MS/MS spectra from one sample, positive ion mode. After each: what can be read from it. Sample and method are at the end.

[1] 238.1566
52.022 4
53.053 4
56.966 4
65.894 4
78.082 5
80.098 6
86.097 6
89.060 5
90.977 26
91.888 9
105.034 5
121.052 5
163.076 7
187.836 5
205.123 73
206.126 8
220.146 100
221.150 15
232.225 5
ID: Neutral losses: H2O to 220.146. By mass alone: 86.097 C5H12N+. Tentative formulas, best first: C10H25NO3P+ 0.74. If right, neutral C10H24NO3P, [M+H]+. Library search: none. Elutes at 4.4 min.

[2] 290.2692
58.063 4
58.066 5 C3H8N+
63.955 4
74.060 6 C3H8NO+
88.076 5 C4H10NO+
90.977 5
122.082 7 C4H12NO3+
222.114 4
242.248 17 C15H32NO+
243.252 6
290.269 100 precursor
ID: C16H36NO3+; most likely C16H35NO3 as [M+H]+. No structure assigned. Elutes at 4.4 min.
Ranked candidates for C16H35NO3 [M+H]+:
N,N-bis(2-hydroxyethyl)dodecan-1-amine oxide, CCCCCCCCCCCC[N+]([O-])(CCO)CCO (0.49)
something else (0.51)

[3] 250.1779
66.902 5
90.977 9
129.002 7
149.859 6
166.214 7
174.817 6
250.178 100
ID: Best ion formula, uncertain: C13H25NNaO2+. This ion alone may not settle the call. Elutes at 4.5 min.

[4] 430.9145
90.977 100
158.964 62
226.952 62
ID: Likely salt cluster ion: C6H6O12Na7+. Elutes at 4.5 min.

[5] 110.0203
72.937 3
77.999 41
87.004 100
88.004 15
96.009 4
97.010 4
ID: Likely magnesium adduct ion: MgC2H4N3O+. Elutes at 4.5 min.

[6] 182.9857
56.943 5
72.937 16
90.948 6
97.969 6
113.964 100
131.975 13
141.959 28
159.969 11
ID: Reads as inorganic or metal-containing ion. Elutes at 4.6 min.

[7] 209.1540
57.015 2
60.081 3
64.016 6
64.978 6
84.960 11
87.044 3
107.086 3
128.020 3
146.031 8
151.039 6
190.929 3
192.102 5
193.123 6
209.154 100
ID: Best ion formula, uncertain: C13H21O2+. This scan alone may not settle the call. Elutes at 4.6 min.

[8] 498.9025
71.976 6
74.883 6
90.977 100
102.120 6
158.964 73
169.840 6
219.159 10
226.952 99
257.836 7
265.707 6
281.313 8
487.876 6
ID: Likely salt cluster ion: C7H3O10F6Na6+. Elutes at 4.6 min.

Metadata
Instrument: Q Exactive
Sample metadata: run type: blank; method: Q Exactive, C18 reverse phase, positive mode
Title: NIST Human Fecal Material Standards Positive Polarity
